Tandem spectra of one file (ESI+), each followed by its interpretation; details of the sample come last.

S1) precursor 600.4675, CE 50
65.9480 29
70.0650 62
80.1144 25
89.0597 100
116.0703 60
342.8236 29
Ion formula C30H66NO10+; adduct and structure open. Class: Organooxygen compounds. This scan alone may not settle the call. RT 0.8 min.
Fragment ions: 89.0597 C4H9O2+

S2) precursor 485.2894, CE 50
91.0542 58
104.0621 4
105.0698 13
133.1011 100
Likely CCCc1ccc(C2OC(C(O)CO)C3OC(c4ccc(CCC)cc4)OC(CCC)C3O2)cc1 (C29H40O6, [M+H]+). RT 0.8 min.
Ranked candidates for C29H40O6 [M+H]+: CCCc1ccc(C2OC(C(O)CO)C3OC(c4ccc(CCC)cc4)OC(CCC)C3O2)cc1 (87%); not listed (13%)
Fragment ions: 133.1011 C10H13+; 105.0698 C8H9+; 91.0542 C7H7+ benzyl/tropylium

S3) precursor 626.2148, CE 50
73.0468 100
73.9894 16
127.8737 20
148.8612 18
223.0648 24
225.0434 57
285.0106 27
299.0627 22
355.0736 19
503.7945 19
Reads as siloxane background ion. This scan alone may not settle the call. RT 0.8 min.

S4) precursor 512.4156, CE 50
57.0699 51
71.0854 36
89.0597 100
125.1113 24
Tentatively Dodecylheptaglycol, CCCCCCCCCCCCOCCOCCOCCOCCOCCOCCOCCO or a related isomer (C26H54O8, [M+NH4]+). RT 0.8 min.
Ranked candidates for C26H54O8 [M+NH4]+: Dodecylheptaglycol, CCCCCCCCCCCCOCCOCCOCCOCCOCCOCCOCCO (41%); CCCCCCCCOCCOCCOCCOCCOCCOCCOCCOCCCC (5%); not listed (54%)
Fragment ions: 89.0597 C4H9O2+; 71.0854 C5H11+; 57.0699 C4H9+

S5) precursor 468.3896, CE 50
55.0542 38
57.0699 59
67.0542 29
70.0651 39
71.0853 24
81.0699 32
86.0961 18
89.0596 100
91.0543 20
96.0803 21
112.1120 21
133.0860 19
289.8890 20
Ion formula C24H54NO7+; adduct and structure open. This scan alone may not settle the call. RT 0.8 min.
Fragment ions: 91.0543 C7H7+; 81.0699 C6H9+; 71.0853 C5H11+; 67.0542 C5H7+; 57.0699 C4H9+; 55.0542 C4H7+

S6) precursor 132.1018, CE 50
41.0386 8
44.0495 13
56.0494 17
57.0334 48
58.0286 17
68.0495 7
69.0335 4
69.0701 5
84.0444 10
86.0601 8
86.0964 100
Likely Leucine, CC(C)CC(N)C(=O)O or a close isomer (C6H13NO2, [M+H]+). RT 0.8 min.
Ranked candidates for C6H13NO2 [M+H]+: Leucine, CC(C)CC(N)C(=O)O (83%); not listed (17%)
Fragment ions: 86.0964 C5H12N+ loss of CH2O2; 86.0601 C4H8NO+ loss of C2H6O; 84.0444 C4H6NO+ loss of C2H8O; 69.0701 C5H9+ loss of CH5NO2; 69.0335 C4H5O+ loss of C2H9NO; 68.0495 C4H6N+ loss of C2H8O2; 58.0286 C2H4NO+ loss of C4H10O; 57.0334 C3H5O+ loss of C3H9NO; 56.0494 C3H6N+ loss of C3H8O2; 44.0495 C2H6N+ loss of C4H8O2; 41.0386 C3H5+ loss of C3H9NO2

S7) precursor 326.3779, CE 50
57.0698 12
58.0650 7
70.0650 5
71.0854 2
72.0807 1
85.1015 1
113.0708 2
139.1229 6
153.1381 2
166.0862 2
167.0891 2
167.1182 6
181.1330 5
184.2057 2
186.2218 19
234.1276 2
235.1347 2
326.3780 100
Tentative composition C22H48N+. Class: Organonitrogen compounds. RT 0.8 min.
Ranked candidates for C22H48N [M]+: Didecyl-dimethylammonium, CCCCCCCCCC[N+](C)(C)CCCCCCCCCC (30%); not listed (70%)
Fragment ions: 326.3780 C22H48N+ (precursor); 186.2218 C12H28N+; 184.2057 C12H26N+; 85.1015 C6H13+; 72.0807 C4H10N+; 71.0854 C5H11+; 58.0650 C3H8N+; 57.0698 C4H9+

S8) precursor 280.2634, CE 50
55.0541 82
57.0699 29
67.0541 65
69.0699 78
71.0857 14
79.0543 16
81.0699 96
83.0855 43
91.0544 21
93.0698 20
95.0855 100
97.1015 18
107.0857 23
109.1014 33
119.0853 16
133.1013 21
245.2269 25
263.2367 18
A weak lead: FA 18:2 amide, C18H33NO, [M+H]+. RT 0.8 min.
Fragment ions: 263.2367 C18H31O+ loss of NH3; 245.2269 C18H29+ loss of H2O + NH3; 133.1013 C10H13+; 119.0853 C9H11+; 109.1014 C8H13+; 107.0857 C8H11+; 97.1015 C7H13+; 95.0855 C7H11+; 93.0698 C7H9+; 91.0544 C7H7+; 83.0855 C6H11+; 81.0699 C6H9+; 79.0543 C6H7+; 71.0857 C5H11+; 69.0699 C5H9+; 67.0541 C5H7+; 57.0699 C4H9+; 55.0541 C4H7+

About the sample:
Organism: Escherichia coli
MS platform: Thermo Orbitrap Exploris 240
Sample: time: 4 h; strain: clinical isolate; material: culture supernatant; dose: 4x MIC
Data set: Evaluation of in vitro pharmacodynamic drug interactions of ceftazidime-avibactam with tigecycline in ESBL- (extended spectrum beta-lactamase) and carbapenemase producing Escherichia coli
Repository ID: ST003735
